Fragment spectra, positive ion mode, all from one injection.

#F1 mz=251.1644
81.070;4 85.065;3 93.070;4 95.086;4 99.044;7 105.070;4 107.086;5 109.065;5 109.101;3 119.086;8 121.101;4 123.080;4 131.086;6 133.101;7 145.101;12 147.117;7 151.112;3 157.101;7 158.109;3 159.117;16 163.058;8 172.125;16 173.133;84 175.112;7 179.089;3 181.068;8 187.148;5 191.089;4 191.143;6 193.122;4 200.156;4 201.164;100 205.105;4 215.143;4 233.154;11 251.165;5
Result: The ion is C15H23O3+. Elutes at 9.3 min.
Annotated peaks: 251.165 C15H23O3+ precursor; 233.154 C15H21O2+ (loss of H2O); 215.143 C15H19O+ (loss of 2 H2O); 193.122 C12H17O2+ (loss of C3H6O); 191.143 C13H19O+ (loss of C2H4O2); 187.148 C14H19+ (loss of CH2O2 + H2O); 175.112 C12H15O+ (loss of C3H8O2); 173.133 C13H17+ (loss of C2H6O3); 172.125 C13H16+•; 159.117 C12H15+ (loss of C3H8O3); 157.101 C12H13+ (loss of C3H10O3); 147.117 C11H15+; 145.101 C11H13+; 131.086 C10H11+; 119.086 C9H11+; 109.065 C7H9O+; 107.086 C8H11+; 105.070 C8H9+; 99.044 C5H7O2+; 95.086 C7H11+

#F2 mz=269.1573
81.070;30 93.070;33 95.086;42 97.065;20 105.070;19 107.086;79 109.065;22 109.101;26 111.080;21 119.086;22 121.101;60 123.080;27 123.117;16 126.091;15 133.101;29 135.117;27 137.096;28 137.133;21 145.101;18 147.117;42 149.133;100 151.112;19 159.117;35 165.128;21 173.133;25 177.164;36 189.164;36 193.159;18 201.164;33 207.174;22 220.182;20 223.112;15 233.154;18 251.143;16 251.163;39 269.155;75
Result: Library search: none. No formula scored well. Fragments with one fitting formula: 165.128 C11H17O+, 151.112 C10H15O+, 149.133 C11H17+, 147.117 C11H15+, 137.133 C10H17+, 137.096 C9H13O+, 135.117 C10H15+, 126.091 C7H12NO+, 123.117 C9H15+, 119.086 C9H11+, 111.080 C7H11O+, 109.101 C8H13+, 109.065 C7H9O+, 107.086 C8H11+, 105.070 C8H9+, 97.065 C6H9O+, 95.086 C7H11+, 93.070 C7H9+, 81.070 C6H9+. Elutes at 9.0 min.

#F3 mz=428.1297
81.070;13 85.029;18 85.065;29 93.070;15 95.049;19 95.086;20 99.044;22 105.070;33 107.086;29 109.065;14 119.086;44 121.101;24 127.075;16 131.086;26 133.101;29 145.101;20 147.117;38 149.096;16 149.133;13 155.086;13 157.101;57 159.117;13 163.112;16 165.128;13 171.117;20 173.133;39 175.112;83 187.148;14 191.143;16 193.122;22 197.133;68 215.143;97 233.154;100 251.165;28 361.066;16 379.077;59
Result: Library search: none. Tentative formulas, best first: C17H22N3O10+ 0.47. Fragments with one fitting formula: 173.133 C13H17+, 171.117 C13H15+, 165.128 C11H17O+, 163.112 C11H15O+, 159.117 C12H15+, 157.101 C12H13+, 155.086 C12H11+, 149.133 C11H17+, 147.117 C11H15+, 145.101 C11H13+, 131.086 C10H11+, 127.075 C7H11O2+, 119.086 C9H11+, 109.065 C7H9O+, 107.086 C8H11+, 105.070 C8H9+, 99.044 C5H7O2+, 95.086 C7H11+, 95.049 C6H7O+, 93.070 C7H9+, 85.065 C5H9O+, 85.029 C4H5O2+, 81.070 C6H9+. Elutes at 9.7 min.

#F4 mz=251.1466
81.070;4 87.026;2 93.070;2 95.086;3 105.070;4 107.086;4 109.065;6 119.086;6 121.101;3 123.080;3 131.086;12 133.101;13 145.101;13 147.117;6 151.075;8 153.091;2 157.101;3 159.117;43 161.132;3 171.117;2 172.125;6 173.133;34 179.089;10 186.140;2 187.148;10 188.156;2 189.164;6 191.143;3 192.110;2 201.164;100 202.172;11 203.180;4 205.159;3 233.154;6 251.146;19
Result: Best ion formula, uncertain: C15H23OS+. Elutes at 9.1 min.
Annotated peaks: 251.146 C15H23OS+ precursor; 202.172 C15H22+•; 201.164 C15H21+ (loss of H2OS); 189.164 C14H21+ (loss of CH2OS); 187.148 C14H19+ (loss of CH4OS); 179.089 C11H15S+ (loss of C4H8O); 173.133 C13H17+ (loss of C2H6OS); 159.117 C12H15+ (loss of C3H8OS); 147.117 C11H15+; 145.101 C11H13+; 131.086 C10H11+; 119.086 C9H11+; 109.065 C7H9O+

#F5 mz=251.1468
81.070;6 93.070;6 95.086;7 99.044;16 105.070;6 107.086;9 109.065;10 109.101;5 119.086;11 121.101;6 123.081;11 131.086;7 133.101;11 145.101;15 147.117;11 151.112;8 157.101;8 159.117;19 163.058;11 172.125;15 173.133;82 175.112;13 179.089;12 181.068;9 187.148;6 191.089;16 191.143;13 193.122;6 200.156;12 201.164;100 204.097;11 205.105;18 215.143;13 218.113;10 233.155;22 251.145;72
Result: Best ion formula, uncertain: C15H23OS+. A better scan would help confirm this. Elutes at 9.3 min.
Annotated peaks: 251.145 C15H23OS+ precursor; 218.113 C14H18S+•; 215.143 C15H19O+ (loss of H4S); 205.105 C13H17S+ (loss of C2H6O); 204.097 C13H16S+•; 201.164 C15H21+ (loss of H2OS); 200.156 C15H20+•; 191.143 C13H19O+ (loss of C2H4S); 191.089 C12H15S+ (loss of C3H8O); 187.148 C14H19+ (loss of CH4OS); 181.068 C10H13OS+ (loss of C5H10); 179.089 C11H15S+ (loss of C4H8O); 175.112 C12H15O+ (loss of C3H8S); 173.133 C13H17+ (loss of C2H6OS); 172.125 C13H16+•; 163.058 C10H11S+ (loss of C5H12O); 159.117 C12H15+ (loss of C3H8OS); 157.101 C12H13+ (loss of C3H10OS); 151.112 C10H15O+; 147.117 C11H15+; 145.101 C11H13+; 131.086 C10H11+; 119.086 C9H11+; 109.101 C8H13+; 109.065 C7H9O+; 107.086 C8H11+; 105.070 C8H9+; 95.086 C7H11+; 93.070 C7H9+; 81.070 C6H9+

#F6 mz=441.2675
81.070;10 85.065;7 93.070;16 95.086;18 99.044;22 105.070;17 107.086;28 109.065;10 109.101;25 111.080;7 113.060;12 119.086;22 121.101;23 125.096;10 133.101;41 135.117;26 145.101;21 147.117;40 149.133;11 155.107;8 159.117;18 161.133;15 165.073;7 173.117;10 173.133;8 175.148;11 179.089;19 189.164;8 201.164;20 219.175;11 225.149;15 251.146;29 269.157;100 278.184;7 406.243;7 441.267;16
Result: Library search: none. No formula scored well. Fragments with one fitting formula: 173.133 C13H17+, 173.117 C9H17O3+, 161.133 C12H17+, 159.117 C12H15+, 155.107 C9H15O2+, 149.133 C11H17+, 147.117 C11H15+, 145.101 C11H13+, 135.117 C10H15+, 125.096 C8H13O+, 119.086 C9H11+, 113.060 C6H9O2+, 111.080 C7H11O+, 109.101 C8H13+, 109.065 C7H9O+, 107.086 C8H11+, 105.070 C8H9+, 99.044 C5H7O2+, 95.086 C7H11+, 93.070 C7H9+, 85.065 C5H9O+, 81.070 C6H9+. Elutes at 9.7 min.

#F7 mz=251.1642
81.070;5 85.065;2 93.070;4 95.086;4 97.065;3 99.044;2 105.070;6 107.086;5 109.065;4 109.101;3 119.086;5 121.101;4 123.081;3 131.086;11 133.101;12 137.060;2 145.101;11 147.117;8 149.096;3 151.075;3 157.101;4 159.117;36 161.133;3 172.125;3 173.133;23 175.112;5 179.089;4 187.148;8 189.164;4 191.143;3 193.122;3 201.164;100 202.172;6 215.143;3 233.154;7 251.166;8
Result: The ion is C15H23O3+. Elutes at 9.2 min.

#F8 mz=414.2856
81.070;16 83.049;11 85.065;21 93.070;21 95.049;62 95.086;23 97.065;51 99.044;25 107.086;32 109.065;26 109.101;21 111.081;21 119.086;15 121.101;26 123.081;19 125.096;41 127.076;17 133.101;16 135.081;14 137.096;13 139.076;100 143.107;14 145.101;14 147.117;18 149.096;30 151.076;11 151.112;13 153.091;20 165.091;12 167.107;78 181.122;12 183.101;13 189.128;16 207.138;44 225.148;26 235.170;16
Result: C22H40NO6+; most likely C22H36O6 as [M+NH4]+. No structure assigned. Elutes at 9.7 min.
Annotated peaks: 235.170 C15H23O2+; 225.148 C13H21O3+; 207.138 C13H19O2+; 189.128 C13H17O+; 181.122 C11H17O2+; 167.107 C10H15O2+; 165.091 C10H13O2+; 153.091 C9H13O2+; 151.112 C10H15O+; 151.076 C9H11O2+; 147.117 C11H15+; 145.101 C11H13+; 143.107 C8H15O2+; 139.076 C8H11O2+; 137.096 C9H13O+; 127.076 C7H11O2+; 125.096 C8H13O+; 119.086 C9H11+; 111.081 C7H11O+; 109.101 C8H13+; 109.065 C7H9O+; 107.086 C8H11+; 99.044 C5H7O2+; 97.065 C6H9O+; 95.086 C7H11+; 95.049 C6H7O+; 93.070 C7H9+; 85.065 C5H9O+; 83.049 C5H7O+; 81.070 C6H9+

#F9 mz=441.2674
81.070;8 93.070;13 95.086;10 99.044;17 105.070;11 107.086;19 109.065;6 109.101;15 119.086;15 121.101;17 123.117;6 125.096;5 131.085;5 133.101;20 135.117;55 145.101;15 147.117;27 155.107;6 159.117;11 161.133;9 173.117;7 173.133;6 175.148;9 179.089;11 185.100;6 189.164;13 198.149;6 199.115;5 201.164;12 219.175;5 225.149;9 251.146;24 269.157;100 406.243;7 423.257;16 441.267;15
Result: Best ion formula, uncertain: C23H38NO7+. What was isolated is the M+1 isotope of that ion. Elutes at 9.6 min.

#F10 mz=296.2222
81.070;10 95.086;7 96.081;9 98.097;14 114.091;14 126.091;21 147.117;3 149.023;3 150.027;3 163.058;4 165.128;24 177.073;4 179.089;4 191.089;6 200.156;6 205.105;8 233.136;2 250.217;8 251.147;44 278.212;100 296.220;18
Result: The ion is C17H30NO3+. A better scan would help confirm this. Elutes at 9.4 min.
Annotated peaks: 296.220 C17H30NO3+ precursor; 278.212 C17H28NO2+ (loss of H2O); 250.217 C16H28NO+ (loss of CH2O2); 165.128 C11H17O+; 126.091 C7H12NO+; 114.091 C6H12NO+; 98.097 C6H12N+; 96.081 C6H10N+; 95.086 C7H11+; 81.070 C6H9+

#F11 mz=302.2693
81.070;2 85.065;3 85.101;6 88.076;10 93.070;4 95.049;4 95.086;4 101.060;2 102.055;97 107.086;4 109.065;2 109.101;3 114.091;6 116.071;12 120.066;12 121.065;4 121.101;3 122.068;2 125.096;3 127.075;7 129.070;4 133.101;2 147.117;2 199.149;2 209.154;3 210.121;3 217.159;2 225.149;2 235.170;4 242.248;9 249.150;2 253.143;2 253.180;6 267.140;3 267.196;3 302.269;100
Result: [M+H]+ of C17H35NO3; probably CCCCCCCCCCCCCNC(C(=O)O)C(C)O or a near isomer. Elutes at 9.1 min.
Possible structures for C17H35NO3 [M+H]+ (probability): CCCCCCCCCCCCCNC(C(=O)O)C(C)O, p=21%; not listed, p=79%
Annotated peaks: 302.269 C17H36NO3+ precursor; 242.248 C15H32NO+ (loss of C2H4O2); 127.075 C7H11O2+; 121.065 C8H9O+; 120.066 C4H10NO3+; 116.071 C5H10NO2+; 114.091 C6H12NO+; 107.086 C8H11+; 102.055 C4H8NO2+; 88.076 C4H10NO+; 85.101 C6H13+

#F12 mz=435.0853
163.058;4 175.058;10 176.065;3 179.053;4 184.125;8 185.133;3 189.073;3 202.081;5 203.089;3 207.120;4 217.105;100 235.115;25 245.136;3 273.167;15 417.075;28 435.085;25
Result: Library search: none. Tentative formulas, best first: C19H19N2O8S+ 0.43. Neutral losses: H2O to 417.075. Elutes at 9.4 min.

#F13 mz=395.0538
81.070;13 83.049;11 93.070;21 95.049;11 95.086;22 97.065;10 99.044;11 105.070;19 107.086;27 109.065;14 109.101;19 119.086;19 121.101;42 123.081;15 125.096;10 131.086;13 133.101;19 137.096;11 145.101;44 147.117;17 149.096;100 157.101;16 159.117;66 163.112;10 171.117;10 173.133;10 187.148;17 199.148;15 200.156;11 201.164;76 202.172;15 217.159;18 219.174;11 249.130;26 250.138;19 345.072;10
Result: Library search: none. No formula scored well. Fragments with one fitting formula: 173.133 C13H17+, 171.117 C13H15+, 163.112 C11H15O+, 159.117 C12H15+, 157.101 C12H13+, 147.117 C11H15+, 145.101 C11H13+, 137.096 C9H13O+, 131.086 C10H11+, 125.096 C8H13O+, 119.086 C9H11+, 109.101 C8H13+, 109.065 C7H9O+, 107.086 C8H11+, 105.070 C8H9+, 99.044 C5H7O2+, 97.065 C6H9O+, 95.086 C7H11+, 95.049 C6H7O+, 93.070 C7H9+, 83.049 C5H7O+, 81.070 C6H9+. Elutes at 9.7 min.

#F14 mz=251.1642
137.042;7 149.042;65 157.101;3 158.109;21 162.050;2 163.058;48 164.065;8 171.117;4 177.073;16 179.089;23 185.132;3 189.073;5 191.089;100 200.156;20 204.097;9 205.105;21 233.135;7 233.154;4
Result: Best ion formula, uncertain: C15H23O3+. A better scan would help confirm this. Some main peaks are unassigned, so the spectrum may be mixed. Elutes at 9.6 min.

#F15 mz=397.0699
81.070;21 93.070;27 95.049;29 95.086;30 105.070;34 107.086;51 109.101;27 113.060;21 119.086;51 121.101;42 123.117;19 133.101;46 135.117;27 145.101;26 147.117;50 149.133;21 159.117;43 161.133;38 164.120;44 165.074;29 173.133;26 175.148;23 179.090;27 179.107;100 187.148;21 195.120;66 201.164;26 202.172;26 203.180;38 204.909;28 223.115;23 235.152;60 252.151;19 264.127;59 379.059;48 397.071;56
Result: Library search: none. No formula scored well. Neutral losses: H2O to 379.059. Fragments with one fitting formula: 173.133 C13H17+, 161.133 C12H17+, 159.117 C12H15+, 149.133 C11H17+, 147.117 C11H15+, 145.101 C11H13+, 135.117 C10H15+, 123.117 C9H15+, 119.086 C9H11+, 113.060 C6H9O2+, 109.101 C8H13+, 107.086 C8H11+, 105.070 C8H9+, 95.086 C7H11+, 95.049 C6H7O+, 93.070 C7H9+, 81.070 C6H9+. Elutes at 9.3 min.

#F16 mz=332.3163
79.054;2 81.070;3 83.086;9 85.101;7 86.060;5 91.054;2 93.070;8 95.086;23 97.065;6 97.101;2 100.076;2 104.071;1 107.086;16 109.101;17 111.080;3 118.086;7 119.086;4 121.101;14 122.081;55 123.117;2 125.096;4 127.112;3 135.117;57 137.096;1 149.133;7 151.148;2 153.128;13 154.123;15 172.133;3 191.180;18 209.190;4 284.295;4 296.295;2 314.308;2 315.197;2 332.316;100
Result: Best ion formula, uncertain: C19H42NO3+. A better scan would help confirm this. Elutes at 9.7 min.
Annotated peaks: 332.316 C19H42NO3+ precursor; 284.295 C18H38NO+ (loss of CH4O2); 172.133 C9H18NO2+; 154.123 C9H16NO+; 153.128 C10H17O+; 149.133 C11H17+; 135.117 C10H15+; 127.112 C8H15O+; 125.096 C8H13O+; 122.081 C4H12NO3+; 119.086 C9H11+; 118.086 C5H12NO2+; 111.080 C7H11O+; 109.101 C8H13+; 107.086 C8H11+; 97.101 C7H13+; 97.065 C6H9O+; 95.086 C7H11+; 93.070 C7H9+; 86.060 C4H8NO+; 85.101 C6H13+; 83.086 C6H11+; 81.070 C6H9+

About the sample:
Source given for the study: environmental samples
Acquired on: Q Exactive
Study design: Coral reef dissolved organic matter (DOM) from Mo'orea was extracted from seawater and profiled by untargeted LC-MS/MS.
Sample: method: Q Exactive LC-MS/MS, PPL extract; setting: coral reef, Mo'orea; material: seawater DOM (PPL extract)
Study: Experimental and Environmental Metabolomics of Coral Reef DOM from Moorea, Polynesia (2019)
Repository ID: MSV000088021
